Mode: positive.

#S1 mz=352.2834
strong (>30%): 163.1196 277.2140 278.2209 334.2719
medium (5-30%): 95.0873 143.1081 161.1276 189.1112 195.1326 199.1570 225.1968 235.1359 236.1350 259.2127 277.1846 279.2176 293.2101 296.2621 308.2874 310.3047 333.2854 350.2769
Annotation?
Precursor loses H2O to 334.2719, C3H9N to 293.2101. Low-mass fragments fit 143.1081 C8H15O2+, 95.0873 C7H11+. No formula scored well. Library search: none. RT 7.1 min.

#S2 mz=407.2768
strong (>30%): 263.1589 295.1851 [C15H28NaO4+] 405.2602 407.2738 [C22H40NaO5+ precursor]
medium (5-30%): 139.1165 195.1267 251.1615 264.1628 275.1995 [C16H28NaO2+] 277.1772 [C15H26NaO3+] 281.1725 291.1954 [C16H28NaO3+] 295.1357 296.1681 296.1894 303.2283 [C18H32NaO2+] 304.2333 308.2266 319.1862 [C17H28NaO4+ (loss of C5H12O)] 320.1933 389.2734 391.3509
Which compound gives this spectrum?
Best ion formula, uncertain: C22H40NaO5+. Another ion of the same compound would help confirm this. (p = 0.60). RT 7.1 min.

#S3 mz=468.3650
strong (>30%): 279.2328 [C18H31O2+] 352.2845 [C21H38NO3+]
medium (5-30%): 95.0885 125.0682 154.1225 [C9H16NO+] 173.1163 [C9H17O3+] 188.1306 189.1156 195.1400 [C12H19O2+] 213.1528 277.2178 [C18H29O2+] 280.2299 [C17H30NO2+] 293.2116 [C18H29O3+] 295.2208 296.2300 334.2692 353.2863 450.3293 465.3328 466.3162 466.3534 468.3711 [C27H50NO5+ precursor]
Annotation?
Best ion formula, uncertain: C27H50NO5+. A better scan would help confirm this. (p = 0.76). RT 7.1 min.

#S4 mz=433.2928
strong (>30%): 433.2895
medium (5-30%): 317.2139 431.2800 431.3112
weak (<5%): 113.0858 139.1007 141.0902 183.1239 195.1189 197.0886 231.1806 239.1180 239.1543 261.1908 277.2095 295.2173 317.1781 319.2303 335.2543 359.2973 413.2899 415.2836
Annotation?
Best ion formula, uncertain: C24H42NaO5+. Another ion of the same compound would help confirm this. RT 7.1 min.

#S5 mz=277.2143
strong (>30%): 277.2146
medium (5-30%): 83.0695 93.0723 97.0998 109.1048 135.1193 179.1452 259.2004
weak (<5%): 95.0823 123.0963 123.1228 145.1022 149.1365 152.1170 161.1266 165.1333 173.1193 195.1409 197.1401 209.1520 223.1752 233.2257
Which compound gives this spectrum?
The ion is C18H29O2+. A better scan would help confirm this. RT 7.1 min.

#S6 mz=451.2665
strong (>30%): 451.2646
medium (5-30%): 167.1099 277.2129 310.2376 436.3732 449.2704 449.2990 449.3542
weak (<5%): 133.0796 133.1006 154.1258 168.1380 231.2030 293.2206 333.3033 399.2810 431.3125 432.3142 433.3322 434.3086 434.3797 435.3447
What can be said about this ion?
Best ion formula, uncertain: C23H40NaO7+. Another ion of the same compound would help confirm this. RT 7.1 min.

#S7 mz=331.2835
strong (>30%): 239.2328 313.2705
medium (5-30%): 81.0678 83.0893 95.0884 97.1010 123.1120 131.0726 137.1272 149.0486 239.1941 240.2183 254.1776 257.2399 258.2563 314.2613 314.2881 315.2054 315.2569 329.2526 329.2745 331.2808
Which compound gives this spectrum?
Ion C19H39O4+, likely [M+H]+ of C19H38O4; structure open. RT 7.2 min.

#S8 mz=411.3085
strong (>30%): 99.0802 [C6H11O+] 109.1034 148.0612 173.1147 189.1141 [C9H17O4+] 239.1948 277.2150 [C18H29O2+] 295.2064 [C21H27O+]
medium (5-30%): 97.0993 100.0830 105.0701 [C8H9+] 123.1161 [C9H15+] 130.0512 175.1113 [C12H15O+] 177.1274 [C12H17O+] 178.1286 195.1379 [C12H19O2+] 240.2090 296.2234 310.2338 395.2810 [C23H39O5+ (loss of CH4)] 411.3088
Which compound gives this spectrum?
Best ion formula, uncertain: C24H43O5+. A better scan would help confirm this. (p = 0.73). RT 7.2 min.

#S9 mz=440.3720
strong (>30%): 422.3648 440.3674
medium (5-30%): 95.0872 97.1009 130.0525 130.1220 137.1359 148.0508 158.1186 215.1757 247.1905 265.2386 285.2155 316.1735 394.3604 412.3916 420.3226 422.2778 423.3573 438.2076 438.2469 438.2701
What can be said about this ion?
Precursor loses H2O to 422.3648. Tentative formulas, best first: C26H50NO4+ (46% of fragment height). The first would be C26H49NO4 as [M+H]+. Assuming C26H50NO4+: fragments: 422.3648 C26H48NO3+, 247.1905 C13H27O4+, 158.1186 C8H16NO2+, 130.1220 C7H16NO+, 97.1009 C7H13+, 95.0872 C7H11+. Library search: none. RT 7.2 min.

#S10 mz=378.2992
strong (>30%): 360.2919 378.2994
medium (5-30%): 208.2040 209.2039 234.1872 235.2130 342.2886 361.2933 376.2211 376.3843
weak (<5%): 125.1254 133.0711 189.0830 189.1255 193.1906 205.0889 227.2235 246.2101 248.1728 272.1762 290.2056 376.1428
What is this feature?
Best ion formula, uncertain: C23H40NO3+. RT 7.2 min.

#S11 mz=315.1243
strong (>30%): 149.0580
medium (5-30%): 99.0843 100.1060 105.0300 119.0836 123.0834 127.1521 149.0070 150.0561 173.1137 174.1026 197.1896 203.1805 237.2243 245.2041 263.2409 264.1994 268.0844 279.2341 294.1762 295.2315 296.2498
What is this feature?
Best ion formula, uncertain: C18H19O5+. A better scan would help confirm this. Much of the strong signal is not assigned to this ion. RT 7.2 min.

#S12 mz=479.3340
strong (>30%): 207.0994
medium (5-30%): 123.0787 167.0701 [C9H11O3+] 183.0991 [C8H16NaO3+] 208.1062 325.1937 479.3329 [C26H48NaO6+ precursor]
weak (<5%): 319.2262 [C18H32NaO3+] 326.1988 335.2149 337.2312 477.3205
Which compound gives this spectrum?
Ion C26H48NaO6+, likely [M+Na]+ of C26H48O6; structure open. (p = 0.82). RT 7.2 min.

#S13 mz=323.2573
strong (>30%): 179.1443 [C12H19O+] 277.2171 [C18H29O2+ (loss of C2H6O)] 323.2559 [C20H35O3+ precursor]
medium (5-30%): 91.0601 97.1028 [C7H13+] 99.0826 100.0838 135.0874 135.1161 [C10H15+] 152.1263 157.0776 163.1477 [C12H19+] 177.1241 202.1666 224.2102 249.2289 259.2034 [C18H27O+ (loss of C2H8O2)] 269.1509 278.2195 282.2788 306.1872 321.2437
Which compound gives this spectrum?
Ion C20H35O3+, likely [M+H]+ of C20H34O3; structure open. (p = 0.76). RT 7.3 min.

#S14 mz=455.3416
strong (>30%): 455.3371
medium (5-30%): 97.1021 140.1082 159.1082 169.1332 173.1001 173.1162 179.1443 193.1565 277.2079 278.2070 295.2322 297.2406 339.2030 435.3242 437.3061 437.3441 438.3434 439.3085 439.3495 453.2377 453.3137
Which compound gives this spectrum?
Low-mass fragments fit 97.1021 C7H13+. No formula scored well. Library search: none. RT 7.3 min.

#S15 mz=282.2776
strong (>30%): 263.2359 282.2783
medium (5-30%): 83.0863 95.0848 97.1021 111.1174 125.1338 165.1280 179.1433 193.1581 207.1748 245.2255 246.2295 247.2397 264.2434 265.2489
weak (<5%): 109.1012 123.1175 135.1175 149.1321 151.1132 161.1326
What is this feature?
The ion is C18H36NO+. A better scan would help confirm this. RT 7.3 min.

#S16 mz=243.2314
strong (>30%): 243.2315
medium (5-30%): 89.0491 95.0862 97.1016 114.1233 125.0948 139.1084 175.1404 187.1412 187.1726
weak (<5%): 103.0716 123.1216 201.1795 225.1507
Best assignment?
Best ion formula, uncertain: C15H31O2+. RT 7.3 min.

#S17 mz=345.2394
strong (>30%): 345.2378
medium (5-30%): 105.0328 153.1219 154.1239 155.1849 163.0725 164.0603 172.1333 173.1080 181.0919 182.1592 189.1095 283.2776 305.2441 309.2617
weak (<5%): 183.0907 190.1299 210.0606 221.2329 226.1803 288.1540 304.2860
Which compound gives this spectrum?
Best ion formula, uncertain: C20H34NaO3+. Another ion of the same compound would help confirm this. RT 7.3 min.

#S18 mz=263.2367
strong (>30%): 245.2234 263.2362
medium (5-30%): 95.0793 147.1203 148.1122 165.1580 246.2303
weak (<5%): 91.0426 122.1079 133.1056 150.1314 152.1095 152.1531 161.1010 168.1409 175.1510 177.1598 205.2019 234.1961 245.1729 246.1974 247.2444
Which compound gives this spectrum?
The ion is C18H31O+. A better scan would help confirm this. RT 7.3 min.

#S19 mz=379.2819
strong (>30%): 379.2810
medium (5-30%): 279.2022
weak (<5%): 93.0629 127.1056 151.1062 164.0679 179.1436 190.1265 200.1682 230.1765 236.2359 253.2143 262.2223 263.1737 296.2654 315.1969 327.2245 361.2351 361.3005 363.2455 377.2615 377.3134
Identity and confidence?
The ion is C21H40NaO4+. Another ion of the same compound would help confirm this. RT 7.3 min.

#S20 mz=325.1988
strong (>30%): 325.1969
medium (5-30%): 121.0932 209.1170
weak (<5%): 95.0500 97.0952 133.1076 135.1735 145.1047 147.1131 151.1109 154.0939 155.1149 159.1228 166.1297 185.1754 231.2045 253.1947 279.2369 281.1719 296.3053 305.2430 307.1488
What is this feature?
Best ion formula, uncertain: C16H30NaO5+. Another ion of the same compound would help confirm this. RT 7.4 min.

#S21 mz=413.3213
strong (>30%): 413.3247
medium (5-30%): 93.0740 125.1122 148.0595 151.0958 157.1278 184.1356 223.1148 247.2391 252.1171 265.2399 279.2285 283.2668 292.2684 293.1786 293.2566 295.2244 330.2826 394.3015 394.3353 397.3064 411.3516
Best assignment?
Best ion formula, uncertain: C22H46NaO5+. Another ion of the same compound would help confirm this. RT 7.4 min.

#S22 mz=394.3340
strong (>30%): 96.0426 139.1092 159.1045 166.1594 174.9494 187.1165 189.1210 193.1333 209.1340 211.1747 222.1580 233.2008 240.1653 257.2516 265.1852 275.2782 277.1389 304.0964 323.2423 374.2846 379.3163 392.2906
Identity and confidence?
Best ion formula, uncertain: C24H44NO3+. A better scan would help confirm this. Much of the strong signal is not assigned to this ion. RT 7.4 min.

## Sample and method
Source: Homo sapiens
MS platform: maXis
Study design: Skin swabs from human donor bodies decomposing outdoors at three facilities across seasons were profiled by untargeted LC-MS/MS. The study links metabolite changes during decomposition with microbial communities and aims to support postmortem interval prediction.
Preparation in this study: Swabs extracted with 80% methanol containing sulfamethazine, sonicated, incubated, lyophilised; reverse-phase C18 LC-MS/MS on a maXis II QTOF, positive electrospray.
Run details: treatment: decomposition of donor body outdoors; extract: 80% methanol; clinical group: deceased; material: skin swab; method: reverse phase C18, positive ESI, maXis II
Data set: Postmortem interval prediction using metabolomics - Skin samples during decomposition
